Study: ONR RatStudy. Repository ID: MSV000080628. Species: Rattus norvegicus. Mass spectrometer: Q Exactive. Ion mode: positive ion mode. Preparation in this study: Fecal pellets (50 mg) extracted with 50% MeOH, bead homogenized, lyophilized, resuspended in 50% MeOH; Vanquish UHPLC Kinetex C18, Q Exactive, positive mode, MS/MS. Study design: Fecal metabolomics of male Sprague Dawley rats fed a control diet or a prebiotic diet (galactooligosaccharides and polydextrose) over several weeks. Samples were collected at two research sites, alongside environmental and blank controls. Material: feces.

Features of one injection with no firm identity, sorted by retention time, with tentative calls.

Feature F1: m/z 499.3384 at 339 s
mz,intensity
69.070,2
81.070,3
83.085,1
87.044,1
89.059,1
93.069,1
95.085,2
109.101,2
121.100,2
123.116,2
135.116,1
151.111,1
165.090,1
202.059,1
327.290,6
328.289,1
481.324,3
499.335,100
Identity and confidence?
Low-mass fragments fit 123.116 C9H15+, 109.101 C8H13+, 95.085 C7H11+, 93.069 C7H9+, 89.059 C4H9O2+, 87.044 C4H7O2+, 83.085 C6H11+, 81.070 C6H9+, 69.070 C5H9+. No formula scored well. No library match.

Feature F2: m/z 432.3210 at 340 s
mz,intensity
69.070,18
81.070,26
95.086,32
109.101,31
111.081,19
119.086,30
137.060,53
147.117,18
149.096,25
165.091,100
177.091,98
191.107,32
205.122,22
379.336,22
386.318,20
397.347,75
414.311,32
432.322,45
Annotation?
Best ion formula, uncertain: C27H43O4+. What was isolated is the M+1 isotope of that ion. Confidence 0.54.

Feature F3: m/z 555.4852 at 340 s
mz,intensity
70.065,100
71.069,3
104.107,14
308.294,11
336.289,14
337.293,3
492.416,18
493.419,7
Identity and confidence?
Low-mass fragments fit 104.107 C5H14NO+, 70.065 C4H8N+. Tentative formulas, best first: C31H63N4O4+, score 0.11. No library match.

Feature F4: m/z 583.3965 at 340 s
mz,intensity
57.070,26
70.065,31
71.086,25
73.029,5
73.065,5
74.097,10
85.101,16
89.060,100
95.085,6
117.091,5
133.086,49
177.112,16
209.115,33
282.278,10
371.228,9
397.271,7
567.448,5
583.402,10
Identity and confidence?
Low-mass fragments fit 95.085 C7H11+, 89.060 C4H9O2+, 85.101 C6H13+, 74.097 C4H12N+, 73.029 C3H5O2+, 71.086 C5H11+, 70.065 C4H8N+, 57.070 C4H9+. No formula scored well. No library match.

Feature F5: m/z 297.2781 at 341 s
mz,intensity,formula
57.070,75,C4H9+
69.070,86,C5H9+
71.086,51,C5H11+
81.070,70,C6H9+
83.086,85,C6H11+
85.101,31,C6H13+
93.070,37,C7H9+
95.086,78,C7H11+
97.101,71,C7H13+
107.086,43,C8H11+
109.101,49,C8H13+
111.117,39,C8H15+
121.101,75,C9H13+
135.117,83,C10H15+
149.133,61,C11H17+
163.148,35,C12H19+
247.242,100,C18H31+ (CH6O2 lost)
265.252,71,C18H33O+ (CH4O lost)
Annotation?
Tentatively the lipid FA 18:1 methyl ester (C19H36O2, [M+H]+). Confidence 0.65.

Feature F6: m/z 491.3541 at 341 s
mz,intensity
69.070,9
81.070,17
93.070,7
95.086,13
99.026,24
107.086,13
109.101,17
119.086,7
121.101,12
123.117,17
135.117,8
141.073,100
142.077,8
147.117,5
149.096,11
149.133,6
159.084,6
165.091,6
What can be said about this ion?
Low-mass fragments fit 149.133 C11H17+, 135.117 C10H15+, 123.117 C9H15+, 121.101 C9H13+, 119.086 C9H11+, 109.101 C8H13+, 107.086 C8H11+, 95.086 C7H11+, 93.070 C7H9+, 81.070 C6H9+, 69.070 C5H9+. Tentative formulas, best first: C30H51O3S+, score 0.12. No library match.

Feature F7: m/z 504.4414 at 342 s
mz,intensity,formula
69.070,44,C5H9+
81.070,67,C6H9+
93.070,33,C7H9+
95.086,54,C7H11+
105.070,18,C8H9+
107.086,51,C8H11+
109.101,81,C8H13+
119.086,22,C9H11+
121.101,40,C9H13+
123.117,100,C9H15+
133.101,26,C10H13+
135.117,38,C10H15+
145.101,15,C11H13+
147.117,27,C11H15+
149.133,22,C11H17+
153.128,18,C10H17O+
159.117,22,C12H15+
161.132,17,C12H17+
Which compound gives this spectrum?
Ion C32H58NO3+, likely [M+NH4]+ of C32H54O3; structure open. Confidence 0.81.

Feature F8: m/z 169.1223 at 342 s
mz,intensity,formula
59.061,6,
69.070,6,C5H9+
81.070,19,C6H9+ (C4H8O2 lost)
89.060,4,
109.076,4,
109.101,16,C8H13+ (C2H4O2 lost)
110.060,4,
111.080,4,C7H11O+ (C3H6O lost)
123.117,100,C9H15+ (CH2O2 lost)
124.120,8,
126.066,19,
126.077,6,
127.050,5,
127.061,10,
150.066,67,
151.069,5,
151.112,4,C10H15O+ (H2O lost)
169.123,7,C10H17O2+ precursor
Best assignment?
Best ion formula, uncertain: C10H17O2+. This spectrum alone may not be enough to confirm it. Confidence 0.63.
Structure candidates for C10H16O2 [M+H]+, most likely first: Geranic acid, CC(C)=CCCC(C)=CC(=O)O, p=0.21; CC1COC(=O)C2C(C)CCC12, p=0.06; Chrysanthemic acid, CC(C)=CC1C(C(=O)O)C1(C)C, p=0.04; not listed, p=0.69

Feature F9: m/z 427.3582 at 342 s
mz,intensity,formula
55.055,5,C4H7+
57.070,6,C4H9+
69.070,29,C5H9+
81.070,6,C6H9+
83.086,13,C6H11+
95.086,6,C7H11+
97.101,7,C7H13+
109.101,4,C8H13+
111.117,4,C8H15+
149.096,8,C10H13O+
163.112,7,C11H15O+
165.091,100,C10H13O2+
166.094,10,
177.091,7,C11H13O2+
191.107,7,C12H15O2+
203.107,6,C13H15O2+
205.122,12,C13H17O2+
427.358,6,C29H47O2+ precursor
Annotation?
Ion C29H47O2+, likely [M+H]+ of C29H46O2; structure open. Confidence 0.84.
Structure candidates for C29H46O2 [M+H]+, most likely first: CC(C)=CCCC(C)=CCCC(C)CCCC1(C)CCc2c(C)c(O)c(C)c(C)c2O1, p=0.49; not listed, p=0.51

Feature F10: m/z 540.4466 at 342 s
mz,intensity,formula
57.070,12,C4H9+
69.070,8,C5H9+
71.086,13,C5H11+
72.081,100,
85.101,9,C6H13+
86.097,11,
89.060,48,
104.107,91,
107.086,9,C8H11+
109.102,9,C8H13+
114.091,9,
133.086,27,
141.073,27,
142.077,8,
143.069,10,
177.112,8,
185.165,38,
203.176,73,
Identity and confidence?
Best ion formula, uncertain: C28H62NO8+. This scan alone may not settle the call. Confidence 0.70.

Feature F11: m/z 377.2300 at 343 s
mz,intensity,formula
57.070,70,C4H9+
71.086,21,C5H11+
73.029,100,C3H5O2+
85.101,14,C6H13+
89.060,27,
95.086,3,
100.076,5,
133.086,8,
149.096,4,
151.097,35,C6H15O4+
156.138,38,
157.142,4,
161.081,6,C7H13O4+
179.091,18,C7H15O5+
What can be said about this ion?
Best ion formula, uncertain: C20H34NaO5+. This ion alone may not settle the call. Confidence 0.66.

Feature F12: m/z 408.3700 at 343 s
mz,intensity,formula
57.070,31,C4H9+
71.086,25,C5H11+
81.019,5,CH5O4+
81.070,5,C6H9+
85.101,16,C6H13+
89.060,100,
95.085,4,C7H11+
107.070,8,C4H11O3+
109.101,5,C8H13+
133.086,44,
134.089,4,
151.097,7,C6H15O4+
156.138,6,C9H18NO+
177.112,10,
195.123,53,C8H19O5+
250.178,4,
391.342,27,C22H47O5+ (NH3 lost)
392.346,7,
What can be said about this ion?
Tentatively 2-[2-[2-(2-tetradecoxyethoxy)ethoxy]ethoxy]ethanol, CCCCCCCCCCCCCCOCCOCCOCCOCCO or a related isomer (C22H46O5, [M+NH4]+). Confidence 0.69.
Structure candidates for C22H46O5 [M+NH4]+, most likely first: 2-[2-[2-(2-tetradecoxyethoxy)ethoxy]ethoxy]ethanol, CCCCCCCCCCCCCCOCCOCCOCCOCCO, p=0.69; not listed, p=0.31

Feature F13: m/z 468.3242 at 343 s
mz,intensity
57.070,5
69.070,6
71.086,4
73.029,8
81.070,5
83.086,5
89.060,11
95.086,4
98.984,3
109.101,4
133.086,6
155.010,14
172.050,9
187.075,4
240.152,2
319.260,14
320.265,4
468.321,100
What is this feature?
Low-mass fragments fit 109.101 C8H13+, 95.086 C7H11+, 89.060 C4H9O2+, 83.086 C6H11+, 81.070 C6H9+, 73.029 C3H5O2+, 71.086 C5H11+, 69.070 C5H9+, 57.070 C4H9+. No formula scored well. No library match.

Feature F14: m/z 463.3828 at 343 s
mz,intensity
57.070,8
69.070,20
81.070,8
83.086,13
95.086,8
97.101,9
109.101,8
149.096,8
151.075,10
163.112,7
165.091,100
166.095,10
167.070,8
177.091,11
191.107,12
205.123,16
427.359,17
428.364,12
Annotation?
Low-mass fragments fit 109.101 C8H13+, 97.101 C7H13+, 95.086 C7H11+, 83.086 C6H11+, 81.070 C6H9+, 69.070 C5H9+, 57.070 C4H9+. No formula scored well. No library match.

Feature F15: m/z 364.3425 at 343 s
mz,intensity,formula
57.070,34,C4H9+
71.086,32,C5H11+
73.029,14,C3H5O2+
81.070,4,C6H9+
85.101,19,C6H13+
89.060,100,
90.063,4,
107.070,9,C4H11O3+
133.086,24,
151.097,86,C6H15O4+
152.100,6,
347.317,14,C20H43O4+ (NH3 lost)
What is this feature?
Tentatively 2-[2-(2-tetradecoxyethoxy)ethoxy]ethanol, CCCCCCCCCCCCCCOCCOCCOCCO or a related isomer (C20H42O4, [M+NH4]+). Likely class: Organooxygen compounds. Confidence 0.63.
Structure candidates for C20H42O4 [M+NH4]+, most likely first: 2-[2-(2-tetradecoxyethoxy)ethoxy]ethanol, CCCCCCCCCCCCCCOCCOCCOCCO, p=0.63; not listed, p=0.37

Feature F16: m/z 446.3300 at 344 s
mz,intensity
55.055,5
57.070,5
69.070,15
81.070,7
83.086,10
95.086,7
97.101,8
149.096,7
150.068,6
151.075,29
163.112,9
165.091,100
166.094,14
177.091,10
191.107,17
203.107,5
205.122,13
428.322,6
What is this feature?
Tentative formulas, best first: C24H48NO4S+, score 0.70. If right, neutral C24H47NO4S, [M+H]+. Under C24H48NO4S+: main product ions: 205.122 C13H17O2+, 203.107 C13H15O2+, 191.107 C12H15O2+, 177.091 C11H13O2+, 165.091 C10H13O2+, 163.112 C11H15O+, 151.075 C9H11O2+, 149.096 C10H13O+, 97.101 C7H13+, 95.086 C7H11+, 83.086 C6H11+, 81.070 C6H9+, 69.070 C5H9+, 57.070 C4H9+, 55.055 C4H7+. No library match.

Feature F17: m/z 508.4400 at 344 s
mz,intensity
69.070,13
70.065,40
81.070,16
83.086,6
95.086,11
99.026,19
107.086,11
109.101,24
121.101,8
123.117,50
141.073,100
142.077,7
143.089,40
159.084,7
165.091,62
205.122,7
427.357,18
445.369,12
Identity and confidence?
Low-mass fragments fit 123.117 C9H15+, 121.101 C9H13+, 109.101 C8H13+, 107.086 C8H11+, 95.086 C7H11+, 83.086 C6H11+, 81.070 C6H9+, 70.065 C4H8N+, 69.070 C5H9+. No formula scored well. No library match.

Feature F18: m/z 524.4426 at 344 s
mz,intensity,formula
70.066,100,C4H8N+
71.069,4,
81.070,4,
104.107,11,C5H14NO+
109.101,8,C8H13+
165.092,3,
322.310,8,C21H40NO+
350.306,7,C22H40NO2+
506.432,12,C30H56N3O3+ (H2O lost)
507.439,4,
Identity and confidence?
Best ion formula, uncertain: C30H58N3O4+. Confidence 0.60.

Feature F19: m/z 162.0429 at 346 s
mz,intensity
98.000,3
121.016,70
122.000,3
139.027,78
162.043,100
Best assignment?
Likely calcium adduct ion: CaC2H10N4O2+. Confidence 0.67.

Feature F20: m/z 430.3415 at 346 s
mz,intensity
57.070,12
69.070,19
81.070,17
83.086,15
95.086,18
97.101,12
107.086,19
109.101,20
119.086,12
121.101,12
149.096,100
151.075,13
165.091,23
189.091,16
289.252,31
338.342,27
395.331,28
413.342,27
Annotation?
Low-mass fragments fit 121.101 C9H13+, 119.086 C9H11+, 109.101 C8H13+, 107.086 C8H11+, 97.101 C7H13+, 95.086 C7H11+, 83.086 C6H11+, 81.070 C6H9+, 69.070 C5H9+, 57.070 C4H9+. Tentative formulas, best first: C26H44N3O2+, score 0.08. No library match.

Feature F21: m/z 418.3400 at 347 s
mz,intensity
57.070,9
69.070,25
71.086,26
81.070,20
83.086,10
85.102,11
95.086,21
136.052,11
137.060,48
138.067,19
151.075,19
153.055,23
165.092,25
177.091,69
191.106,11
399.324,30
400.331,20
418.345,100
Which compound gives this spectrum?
The ion is C27H45O3+. What was isolated is the M+1 isotope of that ion. Confidence 0.96.

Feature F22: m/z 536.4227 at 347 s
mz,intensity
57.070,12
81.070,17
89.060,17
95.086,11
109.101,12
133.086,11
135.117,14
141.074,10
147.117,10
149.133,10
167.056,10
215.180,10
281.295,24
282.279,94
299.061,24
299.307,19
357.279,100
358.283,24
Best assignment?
Low-mass fragments fit 149.133 C11H17+, 147.117 C11H15+, 135.117 C10H15+, 109.101 C8H13+, 95.086 C7H11+, 89.060 C4H9O2+, 81.070 C6H9+, 57.070 C4H9+. No formula scored well. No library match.

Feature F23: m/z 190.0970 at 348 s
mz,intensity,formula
66.034,7,C4H4N+
81.070,7,C6H9+
84.045,21,C4H6NO+
87.019,10,
95.086,7,C7H11+ (C3HN3O lost)
104.046,13,
107.060,47,C6H7N2+ (C4H5NO lost)
107.085,6,C8H11+ (C2HN3O lost)
125.071,39,C6H9N2O+ (C4H3N lost)
130.025,25,
133.101,7,
135.117,6,
147.051,6,
148.087,15,C8H10N3+ (C2H2O lost)
149.071,6,C8H9N2O+ (C2H3N lost)
149.082,9,
150.055,11,
190.097,100,C10H12N3O+ precursor
What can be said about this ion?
Ion C10H12N3O+, likely [M+H]+ of C10H11N3O; structure open. Confidence 0.89.
Structure candidates for C10H11N3O [M+H]+, most likely first: Cc1cc(C)n2c(=O)cc(C)nc2n1 (in silico), p=0.22; not listed, p=0.78

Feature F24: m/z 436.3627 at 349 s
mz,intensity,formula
57.070,37,C4H9+
69.070,6,C5H9+
71.086,32,C5H11+
73.029,85,C3H5O2+
81.070,5,C6H9+
85.101,18,C6H13+
89.060,100,
107.071,4,C4H11O3+
109.101,5,C8H13+
133.086,32,
151.096,6,C6H15O4+
153.055,5,C8H9O3+
177.112,15,
182.118,4,C10H16NO2+
195.123,73,C8H19O5+
223.118,6,C9H19O6+
391.343,25,C22H47O5+ (CH3NO lost)
417.357,14,
Identity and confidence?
Ion C23H50NO6+, likely [M+NH4]+ of C23H46O6; structure open. Confidence 0.89.
Structure candidates for C23H46O6 [M+NH4]+, most likely first: CCCCCCCCCCCCCCOCCOCCOCCOCCOC=O (in silico), p=0.21; not listed, p=0.79

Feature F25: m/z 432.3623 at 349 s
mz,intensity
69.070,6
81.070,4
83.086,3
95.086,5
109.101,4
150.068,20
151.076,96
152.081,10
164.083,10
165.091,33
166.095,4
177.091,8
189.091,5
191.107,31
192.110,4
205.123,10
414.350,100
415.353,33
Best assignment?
Low-mass fragments fit 95.086 C7H11+, 69.070 C5H9+. Tentative formulas, best first: C25H51ClNO2+, score 0.17. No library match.
